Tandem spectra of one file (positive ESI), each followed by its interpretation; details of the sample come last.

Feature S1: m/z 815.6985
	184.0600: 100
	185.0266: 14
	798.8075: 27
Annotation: Ion formula probably C47H96N2O6P+. RT 24.6 min.

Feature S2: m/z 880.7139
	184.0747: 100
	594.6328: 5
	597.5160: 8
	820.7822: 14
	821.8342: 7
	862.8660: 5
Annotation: Likely the lipid PC O-44:4 (C52H98NO7P, [M+H]+). A better scan would help confirm this. (p = 0.75). RT 24.9 min.
Peaks: m/z 184.0747 C12H10NO+

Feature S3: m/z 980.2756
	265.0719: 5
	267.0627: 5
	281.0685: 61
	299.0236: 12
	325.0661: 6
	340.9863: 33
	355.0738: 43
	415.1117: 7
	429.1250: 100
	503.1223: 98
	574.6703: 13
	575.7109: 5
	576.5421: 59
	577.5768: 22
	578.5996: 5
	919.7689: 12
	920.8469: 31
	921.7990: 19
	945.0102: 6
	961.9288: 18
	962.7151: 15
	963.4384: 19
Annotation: Likely siloxane background ion. A better scan would help confirm this. (p = 0.93). RT 24.8 min.

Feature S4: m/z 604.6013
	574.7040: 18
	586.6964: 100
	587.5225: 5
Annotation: Ion formula C40H78NO2+; adduct and structure open. A better scan would help confirm this. Some main peaks are unassigned, so the spectrum may be mixed. RT 24.5 min.

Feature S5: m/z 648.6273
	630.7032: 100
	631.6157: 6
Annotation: Ion formula C42H82NO3+; adduct and structure open. A better scan would help confirm this. Some main peaks are unassigned, so the spectrum may be mixed. RT 24.5 min.

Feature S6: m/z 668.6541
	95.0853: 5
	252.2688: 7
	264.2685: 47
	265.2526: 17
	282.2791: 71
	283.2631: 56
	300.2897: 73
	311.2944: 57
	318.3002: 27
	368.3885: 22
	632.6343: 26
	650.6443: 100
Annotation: Likely the lipid Cer 42:0;O3 (C42H85NO4, [M+H]+). (p = 0.75). RT 24.9 min.
Peaks: m/z 95.0853 C7H11+; m/z 252.2688 C17H34N+; m/z 264.2685 C18H34N+; m/z 265.2526 C18H33O+; m/z 282.2791 C18H36NO+; m/z 283.2631 C18H35O2+; m/z 300.2897 C18H38NO2+; m/z 311.2944 C20H39O2+; m/z 318.3002 C18H40NO3+; m/z 368.3885 C24H50NO+; m/z 632.6343 C42H82NO2+ (loss of 2 H2O); m/z 650.6443 C42H84NO3+ (loss of H2O)

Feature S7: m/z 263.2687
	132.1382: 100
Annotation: Ion formula probably C14H35N2O2+. (p = 0.74). RT 24.8 min.
Peaks: m/z 132.1382 C7H18NO+ (loss of C7H17NO)

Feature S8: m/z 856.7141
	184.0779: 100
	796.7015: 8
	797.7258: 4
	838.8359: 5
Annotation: Ion formula C50H99NO7P+; adduct and structure open. Some main peaks are unassigned, so the spectrum may be mixed. RT 24.7 min.

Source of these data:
Source: Homo sapiens
Instrument: LTQ Velos ETD
Method: LC-MS/MS lipidomics, positive mode
Material: blood plasma
Dataset: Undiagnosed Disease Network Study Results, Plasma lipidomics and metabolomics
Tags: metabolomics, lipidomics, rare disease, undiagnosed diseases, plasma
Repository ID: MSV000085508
